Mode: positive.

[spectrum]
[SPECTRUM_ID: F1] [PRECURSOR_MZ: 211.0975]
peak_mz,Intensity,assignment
207.0150,4.5,
201.8714,2.9,
193.0385,4.0,
168.9868,4.7,
168.9447,2.9,
165.0284,4.8,
162.0069,4.0,
151.0674,2.7,
150.0648,17.3,
149.9544,4.1,
149.0604,100.0,C9H9O2+ (*CCOC(=O)c1ccccc1)
148.9272,3.8,
146.1564,5.1,
144.9565,4.7,
141.9848,2.7,
133.1064,5.1,
131.0742,4.6,
127.0011,3.5,
105.0337,50.2,C7H5O+ benzoyl
99.0417,3.9,
95.0473,12.2,
92.9675,5.3,
92.9510,5.0,
86.0382,5.6,
84.9581,10.1,
80.9456,3.4,
77.0417,6.9,
Assignment: Likely 2-(2-Hydroxyethoxy)ethyl benzoate, O=C(OCCOCCO)c1ccccc1 (C11H14O4, [M+H]+). Class: Benzene and substituted derivatives. A better scan would help confirm this. Confidence 0.77. RT 1.1 min.
Chance of each structure for C11H14O4 [M+H]+: 2-(2-Hydroxyethoxy)ethyl benzoate, O=C(OCCOCCO)c1ccccc1 (77%); other (23%)

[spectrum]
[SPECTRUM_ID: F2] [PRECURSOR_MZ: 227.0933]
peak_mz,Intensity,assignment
211.0991,6.1,
210.0988,5.2,
209.0701,7.2,
188.9656,5.8,
181.0491,6.3,C9H9O4+
167.0683,29.0,
164.0693,7.9,
162.0115,7.9,
161.0184,8.8,
159.9635,6.1,
159.0421,8.1,
156.0749,9.9,
154.1255,8.5,
149.0594,100.0,C9H9O2+
143.9534,6.1,
135.0995,6.5,
133.9324,7.0,
132.0592,8.1,
125.9852,6.3,
125.0583,6.5,
121.0874,4.9,
120.0752,12.6,
106.0717,7.6,
105.0326,48.8,
99.1158,7.2,
97.0648,6.1,C6H9O+
84.9571,4.7,
83.0504,10.1,C5H7O+
Assignment: Likely formula C11H14O5 ([M+H]+, ion C11H15O5+). A better scan would help confirm this. Confidence 0.75. RT 1.1 min.
Chance of each structure for C11H14O5 [M+H]+: Genipin, COC(=O)C1=COC(O)C2C(CO)=CCC12 (8%); COC(=O)C(CO)c1ccc(O)c(OC)c1 (4%); C=C1C2OC(OC)C3C1C1OC1C3(CO)O2 (3%); other (85%)

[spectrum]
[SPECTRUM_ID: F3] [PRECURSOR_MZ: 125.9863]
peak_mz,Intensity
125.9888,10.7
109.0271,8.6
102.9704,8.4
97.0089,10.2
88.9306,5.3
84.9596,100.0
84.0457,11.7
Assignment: Likely calcium adduct ion: CaC3H4NO2+. Confidence 0.65. RT 1.2 min.

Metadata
Organism or sample type: Homo sapiens
MS platform: maXis
Preparation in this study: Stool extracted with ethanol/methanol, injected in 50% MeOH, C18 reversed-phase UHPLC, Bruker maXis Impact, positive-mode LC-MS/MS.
Run details: material: stool; extract: ethanol extraction; recent antibiotic use: <1 week
Dataset: CMI - UVA Fecal Metabolomics 10.11.2018
